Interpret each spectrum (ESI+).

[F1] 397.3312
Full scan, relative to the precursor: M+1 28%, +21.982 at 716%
57.0699: 121 <C4H9+>
81.0698: 97 <C6H9+>
104.1198: 42
127.1116: 113 <C8H15O+>
155.1432: 108 <C10H19O+>
257.9513: 41
354.9745: 48
397.3309: 1000 <C24H45O4+ precursor>
Result: Tentative composition C24H45O4+. RT = 27.8 min CE 23.

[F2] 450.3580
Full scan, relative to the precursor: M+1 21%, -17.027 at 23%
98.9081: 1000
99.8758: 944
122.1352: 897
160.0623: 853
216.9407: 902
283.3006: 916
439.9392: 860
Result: Tentative composition C27H48NO4+. This scan alone may not settle the call. Much of the strong signal is not assigned to this ion. RT = 27.8 min CE 23.

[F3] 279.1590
87.8840: 422
149.0233: 1000 <C8H5O3+>
228.9664: 535
Result: Likely formula C16H22O4 ([M+H]+, ion C16H23O4+). Class: Benzene and substituted derivatives. The spectrum may be mixed. RT = 27.8 min CE 23.
Structure candidates for C16H22O4 [M+H]+, most likely first: Dibutyl phthalate, CCCCOC(=O)c1ccccc1C(=O)OCCCC: 0.30; Diisobutyl phthalate, CC(C)COC(=O)c1ccccc1C(=O)OCC(C)C: 0.05; Octyl hydrogen phthalate, CCCCCCCCOC(=O)c1ccccc1C(=O)O: 0.04; something else: 0.61

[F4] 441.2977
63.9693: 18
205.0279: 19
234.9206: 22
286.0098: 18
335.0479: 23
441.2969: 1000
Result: Tentative composition C26H42NaO4+. Another ion of the same compound would help confirm this. The spectrum may be mixed. RT = 27.8 min CE 23.

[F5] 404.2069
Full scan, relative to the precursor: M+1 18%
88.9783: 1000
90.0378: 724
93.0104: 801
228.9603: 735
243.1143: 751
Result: Tentative composition C22H30NO6+. This scan alone may not settle the call. Much of the strong signal is not assigned to this ion. RT = 27.8 min CE 23.

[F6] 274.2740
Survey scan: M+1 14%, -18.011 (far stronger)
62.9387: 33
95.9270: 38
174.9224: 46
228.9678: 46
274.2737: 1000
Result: Tentative composition C16H36NO2+. RT = 27.8 min CE 23.

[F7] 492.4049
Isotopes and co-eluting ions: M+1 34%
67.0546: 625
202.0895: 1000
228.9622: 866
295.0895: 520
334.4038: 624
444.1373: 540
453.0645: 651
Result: Tentative composition C30H54NO4+. This scan alone may not settle the call. Much of the strong signal is not assigned to this ion. RT = 27.8 min CE 23.

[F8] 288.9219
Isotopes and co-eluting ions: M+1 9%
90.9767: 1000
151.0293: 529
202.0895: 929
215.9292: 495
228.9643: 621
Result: Reads as inorganic or metal-containing ion. This scan alone may not settle the call. RT = 27.8 min CE 23.

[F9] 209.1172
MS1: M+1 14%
135.0805: 776 <C9H11O+ loss of C3H6O2>
149.0239: 22
202.0775: 62
209.1173: 1000 <C12H17O3+ precursor>
Result: Likely formula C12H16O3 ([M+H]+, ion C12H17O3+). RT = 27.8 min CE 23.

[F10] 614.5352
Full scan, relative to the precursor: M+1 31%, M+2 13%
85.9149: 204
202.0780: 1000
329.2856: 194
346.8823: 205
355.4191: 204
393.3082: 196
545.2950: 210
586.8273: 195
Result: Tentative composition C36H72NO6+. This scan alone may not settle the call. RT = 27.8 min CE 23.

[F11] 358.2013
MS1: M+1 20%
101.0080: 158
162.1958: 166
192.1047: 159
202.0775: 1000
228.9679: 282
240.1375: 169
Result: Composition C21H28NO4+; not identified further. This scan alone may not settle the call. Much of the strong signal is not assigned to this ion. RT = 27.9 min CE 23.

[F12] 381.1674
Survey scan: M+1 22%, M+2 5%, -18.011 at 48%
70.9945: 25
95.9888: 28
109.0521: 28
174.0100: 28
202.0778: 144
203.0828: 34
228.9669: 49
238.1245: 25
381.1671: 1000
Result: Tentative composition C21H26NaO5+. Another ion of the same compound would help confirm this. RT = 27.9 min CE 23.

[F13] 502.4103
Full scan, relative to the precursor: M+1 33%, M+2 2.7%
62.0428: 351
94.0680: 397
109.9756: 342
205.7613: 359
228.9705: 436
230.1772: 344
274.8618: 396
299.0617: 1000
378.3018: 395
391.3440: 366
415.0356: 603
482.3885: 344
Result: Reads as siloxane background ion. This scan alone may not settle the call. RT = 27.9 min CE 23.

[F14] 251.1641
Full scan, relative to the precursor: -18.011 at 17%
102.9007: 103
131.8650: 111
135.0804: 526 <C9H11O+>
228.9605: 130
251.1638: 1000 <C15H23O3+ precursor>
Result: Tentative composition C15H23O3+. RT = 27.9 min CE 23.

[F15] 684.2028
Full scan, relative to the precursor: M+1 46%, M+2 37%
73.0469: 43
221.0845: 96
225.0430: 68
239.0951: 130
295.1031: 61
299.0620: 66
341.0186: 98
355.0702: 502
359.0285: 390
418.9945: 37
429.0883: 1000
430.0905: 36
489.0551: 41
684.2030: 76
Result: Reads as siloxane background ion. RT = 27.9 min CE 23.

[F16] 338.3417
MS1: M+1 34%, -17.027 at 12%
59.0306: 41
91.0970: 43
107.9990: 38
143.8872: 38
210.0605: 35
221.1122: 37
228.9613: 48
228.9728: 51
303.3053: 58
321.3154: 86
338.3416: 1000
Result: Composition C22H44NO+; not identified further. RT = 27.9 min CE 23.

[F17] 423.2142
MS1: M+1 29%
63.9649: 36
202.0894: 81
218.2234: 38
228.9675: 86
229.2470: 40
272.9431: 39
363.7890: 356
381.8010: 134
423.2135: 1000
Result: Tentative composition C24H32NaO5+. Another ion of the same compound would help confirm this. RT = 27.9 min CE 23.

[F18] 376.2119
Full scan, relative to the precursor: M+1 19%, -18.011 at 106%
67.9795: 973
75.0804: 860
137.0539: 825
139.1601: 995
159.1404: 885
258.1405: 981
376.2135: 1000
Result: Tentative composition C21H30NO5+. This scan alone may not settle the call. Much of the strong signal is not assigned to this ion. RT = 27.9 min CE 23.

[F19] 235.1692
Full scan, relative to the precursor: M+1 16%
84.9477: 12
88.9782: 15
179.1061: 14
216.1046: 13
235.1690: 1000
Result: Tentative composition C15H23O2+. RT = 27.9 min CE 23.

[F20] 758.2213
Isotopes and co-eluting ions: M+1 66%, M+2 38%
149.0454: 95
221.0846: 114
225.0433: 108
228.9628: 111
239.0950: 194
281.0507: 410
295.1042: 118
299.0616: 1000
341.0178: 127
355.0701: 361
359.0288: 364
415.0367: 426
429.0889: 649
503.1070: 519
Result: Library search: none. No formula scored well. RT = 28.0 min CE 23.

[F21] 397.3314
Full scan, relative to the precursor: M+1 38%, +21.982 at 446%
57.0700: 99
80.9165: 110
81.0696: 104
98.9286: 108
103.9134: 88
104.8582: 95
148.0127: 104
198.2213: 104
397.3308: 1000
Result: Tentative composition C24H45O4+. This scan alone may not settle the call. RT = 28.0 min CE 23.

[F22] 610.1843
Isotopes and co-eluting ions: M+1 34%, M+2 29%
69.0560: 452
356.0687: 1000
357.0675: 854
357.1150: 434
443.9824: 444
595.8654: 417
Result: Reads as siloxane background ion. This scan alone may not settle the call. RT = 28.0 min CE 23.

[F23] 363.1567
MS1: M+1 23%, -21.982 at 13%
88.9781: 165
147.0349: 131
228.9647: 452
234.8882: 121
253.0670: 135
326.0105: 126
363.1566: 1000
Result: Tentative composition C21H24NaO4+. Another ion of the same compound would help confirm this. Much of the strong signal is not assigned to this ion. RT = 28.0 min CE 23.

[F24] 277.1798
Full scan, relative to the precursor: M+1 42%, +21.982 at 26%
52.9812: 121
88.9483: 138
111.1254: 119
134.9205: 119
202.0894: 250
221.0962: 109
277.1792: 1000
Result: Tentative composition C17H25O3+. This scan alone may not settle the call. RT = 28.0 min CE 23.

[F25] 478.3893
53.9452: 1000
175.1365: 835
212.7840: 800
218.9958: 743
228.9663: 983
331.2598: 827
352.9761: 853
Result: Tentative composition C29H52NO4+. This scan alone may not settle the call. Much of the strong signal is not assigned to this ion. The spectrum may be mixed. RT = 28.0 min CE 23.

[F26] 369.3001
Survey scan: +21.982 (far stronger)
57.0141: 71
57.0699: 117 <C4H9+>
81.0700: 61 <C6H9+>
87.1204: 57
127.1118: 267 <C8H15O+>
130.8320: 54
268.7103: 71
298.8125: 59
362.1440: 70
369.2996: 1000 <C22H41O4+ precursor>
Result: Tentative composition C22H41O4+. This scan alone may not settle the call. RT = 28.0 min CE 23.
Structure candidates for C22H40O4 [M+H]+, most likely first: (3-octanoyloxycyclohexyl) octanoate, CCCCCCCC(=O)OC1CCCC(OC(=O)CCCCCCC)C1: 0.14; [2-(2-propylpentanoyloxy)cyclohexyl] 2-propylpentanoate, CCCC(CCC)C(=O)OC1CCCCC1OC(=O)C(CCC)CCC: 0.04; [3-(2-methylheptanoyloxy)cyclohexyl] 2-methylheptanoate, CCCCCC(C)C(=O)OC1CCCC(OC(=O)C(C)CCCCC)C1: 0.04; [2-(2-ethylhexanoyloxy)cyclohexyl] 2-ethylhexanoate, CCCCC(CC)C(=O)OC1CCCCC1OC(=O)C(CC)CCCC: 0.03; [2-(2-methylheptanoyloxy)cyclohexyl] 2-methylheptanoate, CCCCCC(C)C(=O)OC1CCCCC1OC(=O)C(C)CCCCC: 0.03; something else: 0.72

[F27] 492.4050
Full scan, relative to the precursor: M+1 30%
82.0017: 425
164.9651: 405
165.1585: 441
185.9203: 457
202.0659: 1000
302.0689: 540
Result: Tentative composition C30H54NO4+. This scan alone may not settle the call. Much of the strong signal is not assigned to this ion. RT = 28.0 min CE 23.

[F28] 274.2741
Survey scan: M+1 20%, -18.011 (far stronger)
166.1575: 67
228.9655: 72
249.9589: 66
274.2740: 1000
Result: Tentative composition C16H36NO2+. RT = 28.0 min CE 23.

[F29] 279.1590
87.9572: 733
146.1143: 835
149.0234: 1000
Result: Likely formula C16H22O4 ([M+H]+, ion C16H23O4+). The spectrum may be mixed. RT = 28.0 min CE 23.

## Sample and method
Sample origin: Homo sapiens
Acquired on: Thermo Orbitrap Exploris 240
Study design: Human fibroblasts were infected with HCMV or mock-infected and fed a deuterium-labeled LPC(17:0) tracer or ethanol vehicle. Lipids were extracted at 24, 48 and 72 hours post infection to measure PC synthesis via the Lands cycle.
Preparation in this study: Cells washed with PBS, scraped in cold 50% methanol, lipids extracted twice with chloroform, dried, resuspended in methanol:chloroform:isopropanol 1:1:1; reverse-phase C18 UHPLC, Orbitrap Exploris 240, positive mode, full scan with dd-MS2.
Sample: material: cultured fibroblast cells; treatment: HCMV infection (TB40/E-GFP); time: 24 hours post infection; strain: HFF-hTERT fibroblasts
Data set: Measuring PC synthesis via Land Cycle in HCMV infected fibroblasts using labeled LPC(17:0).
